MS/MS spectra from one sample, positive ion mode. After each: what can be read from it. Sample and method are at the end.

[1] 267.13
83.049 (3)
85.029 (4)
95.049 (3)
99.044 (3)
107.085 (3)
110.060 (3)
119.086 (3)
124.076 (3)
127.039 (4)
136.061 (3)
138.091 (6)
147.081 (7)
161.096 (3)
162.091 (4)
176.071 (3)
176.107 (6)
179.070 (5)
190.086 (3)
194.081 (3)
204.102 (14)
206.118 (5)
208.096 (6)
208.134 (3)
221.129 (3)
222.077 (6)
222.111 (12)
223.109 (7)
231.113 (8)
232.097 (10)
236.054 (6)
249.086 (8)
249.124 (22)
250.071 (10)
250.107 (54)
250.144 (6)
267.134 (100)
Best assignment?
Likely calcium adduct ion: CaC10H27O3S+. It comes off at 2.0 min.

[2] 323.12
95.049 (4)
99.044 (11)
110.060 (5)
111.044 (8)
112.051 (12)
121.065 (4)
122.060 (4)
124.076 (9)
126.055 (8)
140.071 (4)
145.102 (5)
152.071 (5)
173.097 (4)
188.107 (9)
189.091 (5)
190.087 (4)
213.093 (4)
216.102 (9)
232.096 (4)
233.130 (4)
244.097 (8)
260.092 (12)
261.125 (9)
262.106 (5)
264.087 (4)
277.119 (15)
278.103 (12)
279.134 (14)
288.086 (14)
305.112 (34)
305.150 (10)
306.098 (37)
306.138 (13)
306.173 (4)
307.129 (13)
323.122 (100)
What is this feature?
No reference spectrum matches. No formula scored well. Low-mass fragments fit 145.102 C11H13+. It comes off at 1.9 min.

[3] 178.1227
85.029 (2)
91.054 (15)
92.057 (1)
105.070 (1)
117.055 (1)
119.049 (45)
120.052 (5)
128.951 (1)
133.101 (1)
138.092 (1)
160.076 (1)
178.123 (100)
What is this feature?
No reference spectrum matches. No formula scored well. Low-mass fragments fit 91.054 C7H7+. Possible markers: 91.054 (benzyl or tropylium). It comes off at 1.9 min.

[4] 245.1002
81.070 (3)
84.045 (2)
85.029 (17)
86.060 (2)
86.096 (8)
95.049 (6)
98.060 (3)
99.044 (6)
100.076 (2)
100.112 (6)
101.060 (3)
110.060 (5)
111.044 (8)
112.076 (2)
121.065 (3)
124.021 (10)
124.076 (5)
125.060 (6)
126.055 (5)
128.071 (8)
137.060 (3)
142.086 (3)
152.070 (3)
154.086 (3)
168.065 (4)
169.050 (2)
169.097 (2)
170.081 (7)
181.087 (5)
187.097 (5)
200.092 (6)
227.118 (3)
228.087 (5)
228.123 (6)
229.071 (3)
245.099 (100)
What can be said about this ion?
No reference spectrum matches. No formula scored well. Low-mass fragments fit 86.096 C5H12N+, 86.060 C4H8NO+, 85.029 C4H5O2+, 84.045 C4H6NO+, 81.070 C6H9+. Possible markers: 86.096 (leucine or isoleucine immonium). It comes off at 1.9 min.

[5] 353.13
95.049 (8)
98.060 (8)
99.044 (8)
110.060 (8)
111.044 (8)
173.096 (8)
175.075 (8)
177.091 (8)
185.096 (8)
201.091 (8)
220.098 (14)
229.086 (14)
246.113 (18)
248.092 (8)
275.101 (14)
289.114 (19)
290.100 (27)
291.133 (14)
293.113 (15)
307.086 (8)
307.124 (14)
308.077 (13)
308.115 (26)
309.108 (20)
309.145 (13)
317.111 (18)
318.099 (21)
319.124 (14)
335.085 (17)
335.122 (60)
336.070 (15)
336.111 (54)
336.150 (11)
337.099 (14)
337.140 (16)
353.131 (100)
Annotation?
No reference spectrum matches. No formula scored well. It comes off at 1.9 min.

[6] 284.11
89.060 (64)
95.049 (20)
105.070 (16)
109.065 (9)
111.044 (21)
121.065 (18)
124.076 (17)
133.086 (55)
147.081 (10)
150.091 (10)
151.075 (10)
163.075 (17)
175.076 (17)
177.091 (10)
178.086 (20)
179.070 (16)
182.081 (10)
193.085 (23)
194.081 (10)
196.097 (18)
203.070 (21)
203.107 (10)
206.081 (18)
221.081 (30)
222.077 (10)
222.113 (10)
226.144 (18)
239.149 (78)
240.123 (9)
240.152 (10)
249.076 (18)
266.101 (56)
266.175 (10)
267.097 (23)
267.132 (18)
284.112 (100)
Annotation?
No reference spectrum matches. No formula scored well. Low-mass fragments fit 105.070 C8H9+, 89.060 C4H9O2+. Possible markers: 89.060 (polyethylene glycol unit). It comes off at 1.9 min.

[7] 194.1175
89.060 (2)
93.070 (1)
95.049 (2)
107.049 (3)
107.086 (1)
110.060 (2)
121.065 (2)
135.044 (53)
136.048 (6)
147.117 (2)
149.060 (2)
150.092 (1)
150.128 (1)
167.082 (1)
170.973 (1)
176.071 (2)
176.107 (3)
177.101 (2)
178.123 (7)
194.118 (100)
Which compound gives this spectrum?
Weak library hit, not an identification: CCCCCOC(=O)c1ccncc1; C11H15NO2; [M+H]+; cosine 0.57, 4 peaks. No formula scored well. It comes off at 1.9 min.

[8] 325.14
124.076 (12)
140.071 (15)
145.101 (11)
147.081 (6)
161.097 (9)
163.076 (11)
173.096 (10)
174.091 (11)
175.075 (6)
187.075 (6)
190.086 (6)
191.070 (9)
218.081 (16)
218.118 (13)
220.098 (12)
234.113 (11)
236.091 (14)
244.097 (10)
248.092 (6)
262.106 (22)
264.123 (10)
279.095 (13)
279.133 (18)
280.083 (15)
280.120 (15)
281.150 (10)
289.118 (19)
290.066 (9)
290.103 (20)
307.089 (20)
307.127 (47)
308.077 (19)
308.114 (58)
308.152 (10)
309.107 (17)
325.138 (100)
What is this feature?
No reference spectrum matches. No formula scored well. It comes off at 1.9 min.

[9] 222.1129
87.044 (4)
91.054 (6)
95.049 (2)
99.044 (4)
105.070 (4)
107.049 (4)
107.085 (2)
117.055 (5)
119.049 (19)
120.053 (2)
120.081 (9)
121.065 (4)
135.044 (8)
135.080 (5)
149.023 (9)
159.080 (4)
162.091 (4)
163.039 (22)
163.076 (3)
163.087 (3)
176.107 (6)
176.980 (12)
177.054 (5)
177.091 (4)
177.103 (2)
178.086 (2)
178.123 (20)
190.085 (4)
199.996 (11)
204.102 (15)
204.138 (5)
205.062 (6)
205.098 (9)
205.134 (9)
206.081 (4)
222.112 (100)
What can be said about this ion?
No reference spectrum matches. No formula scored well. Low-mass fragments fit 120.081 C8H10N+, 117.055 C5H9O3+, 87.044 C4H7O2+. Possible markers: 120.081 (phenylalanine immonium). It comes off at 2.0 min.

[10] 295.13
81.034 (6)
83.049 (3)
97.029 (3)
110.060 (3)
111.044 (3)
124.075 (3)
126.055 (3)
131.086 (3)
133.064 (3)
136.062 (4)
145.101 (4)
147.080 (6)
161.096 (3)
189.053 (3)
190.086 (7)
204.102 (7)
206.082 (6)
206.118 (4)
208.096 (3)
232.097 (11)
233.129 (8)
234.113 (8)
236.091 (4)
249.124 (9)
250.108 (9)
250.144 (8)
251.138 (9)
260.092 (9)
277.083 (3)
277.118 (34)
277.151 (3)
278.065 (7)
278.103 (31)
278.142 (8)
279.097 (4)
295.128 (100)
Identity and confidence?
Likely calcium adduct ion: CaC11H24N2O3Na+. It comes off at 1.9 min.

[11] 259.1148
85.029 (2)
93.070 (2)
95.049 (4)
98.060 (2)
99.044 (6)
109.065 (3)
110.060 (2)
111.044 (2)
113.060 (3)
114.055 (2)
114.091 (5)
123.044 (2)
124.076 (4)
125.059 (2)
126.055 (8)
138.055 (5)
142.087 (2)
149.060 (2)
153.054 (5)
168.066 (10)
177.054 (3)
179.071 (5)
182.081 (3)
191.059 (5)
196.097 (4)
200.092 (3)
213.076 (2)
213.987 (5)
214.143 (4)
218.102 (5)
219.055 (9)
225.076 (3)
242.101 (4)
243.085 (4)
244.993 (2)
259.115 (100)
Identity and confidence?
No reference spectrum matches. No formula scored well. Low-mass fragments fit 114.055 C5H8NO2+, 93.070 C7H9+. It comes off at 2.0 min.

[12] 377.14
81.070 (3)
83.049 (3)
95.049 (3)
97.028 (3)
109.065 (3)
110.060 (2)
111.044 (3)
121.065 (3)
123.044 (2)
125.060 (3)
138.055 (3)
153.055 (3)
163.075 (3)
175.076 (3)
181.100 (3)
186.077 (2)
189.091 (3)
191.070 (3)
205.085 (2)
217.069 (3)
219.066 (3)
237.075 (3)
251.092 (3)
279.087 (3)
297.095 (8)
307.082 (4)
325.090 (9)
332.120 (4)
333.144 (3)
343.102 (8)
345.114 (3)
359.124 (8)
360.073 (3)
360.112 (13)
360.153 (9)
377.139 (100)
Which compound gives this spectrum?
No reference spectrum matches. No formula scored well. Low-mass fragments fit 81.070 C6H9+. It comes off at 1.9 min.

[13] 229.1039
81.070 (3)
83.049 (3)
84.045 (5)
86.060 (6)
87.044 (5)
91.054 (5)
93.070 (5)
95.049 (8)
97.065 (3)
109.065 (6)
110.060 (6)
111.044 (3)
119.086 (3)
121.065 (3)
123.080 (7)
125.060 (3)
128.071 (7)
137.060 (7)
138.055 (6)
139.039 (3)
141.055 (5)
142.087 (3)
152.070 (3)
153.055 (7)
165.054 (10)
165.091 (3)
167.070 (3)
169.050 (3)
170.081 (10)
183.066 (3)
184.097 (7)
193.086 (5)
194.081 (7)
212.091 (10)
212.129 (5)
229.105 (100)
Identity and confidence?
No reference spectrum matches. No formula scored well. Low-mass fragments fit 119.086 C9H11+, 93.070 C7H9+, 91.054 C7H7+, 87.044 C4H7O2+. Possible markers: 91.054 (benzyl or tropylium). It comes off at 1.9 min.

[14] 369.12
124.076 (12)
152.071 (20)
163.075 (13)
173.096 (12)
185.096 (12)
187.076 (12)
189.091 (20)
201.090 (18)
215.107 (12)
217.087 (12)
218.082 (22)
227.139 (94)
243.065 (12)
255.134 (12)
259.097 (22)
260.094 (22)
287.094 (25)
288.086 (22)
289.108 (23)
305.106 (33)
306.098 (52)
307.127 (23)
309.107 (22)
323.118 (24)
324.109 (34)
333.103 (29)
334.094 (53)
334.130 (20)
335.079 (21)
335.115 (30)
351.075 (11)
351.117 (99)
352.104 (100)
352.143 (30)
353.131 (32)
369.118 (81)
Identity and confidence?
Reads as metal adduct ion. It comes off at 1.9 min.

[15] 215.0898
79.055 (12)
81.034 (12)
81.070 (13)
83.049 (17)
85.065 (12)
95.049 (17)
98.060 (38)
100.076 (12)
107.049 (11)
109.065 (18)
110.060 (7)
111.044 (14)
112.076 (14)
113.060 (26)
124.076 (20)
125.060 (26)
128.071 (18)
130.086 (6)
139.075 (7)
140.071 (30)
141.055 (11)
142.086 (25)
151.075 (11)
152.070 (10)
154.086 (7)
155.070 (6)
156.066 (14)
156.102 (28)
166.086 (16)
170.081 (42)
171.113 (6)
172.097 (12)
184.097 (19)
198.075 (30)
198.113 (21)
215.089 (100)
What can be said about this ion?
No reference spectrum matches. No formula scored well. Low-mass fragments fit 81.070 C6H9+, 79.055 C6H7+. It comes off at 2.0 min.

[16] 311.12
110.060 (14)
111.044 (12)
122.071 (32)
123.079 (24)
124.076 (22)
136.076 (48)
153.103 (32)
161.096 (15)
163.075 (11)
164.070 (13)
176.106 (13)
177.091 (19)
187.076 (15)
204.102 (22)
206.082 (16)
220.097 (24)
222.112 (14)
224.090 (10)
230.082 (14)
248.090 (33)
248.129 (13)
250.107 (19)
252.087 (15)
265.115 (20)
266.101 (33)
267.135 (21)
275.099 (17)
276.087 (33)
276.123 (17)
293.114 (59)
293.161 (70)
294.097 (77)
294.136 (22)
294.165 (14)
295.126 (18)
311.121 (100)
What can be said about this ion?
Reads as metal adduct ion. It comes off at 2.0 min.

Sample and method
Source given for the study: environmental samples
Acquired on: Q Exactive
Study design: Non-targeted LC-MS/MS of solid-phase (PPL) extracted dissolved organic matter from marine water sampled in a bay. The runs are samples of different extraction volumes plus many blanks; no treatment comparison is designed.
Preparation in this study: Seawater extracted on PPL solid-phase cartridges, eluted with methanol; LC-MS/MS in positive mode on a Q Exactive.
Extract: PPL solid-phase extraction
Material: seawater dissolved organic matter
Method: positive mode
Title: Marine DOM Hawaii K-Bay Survey
Keywords: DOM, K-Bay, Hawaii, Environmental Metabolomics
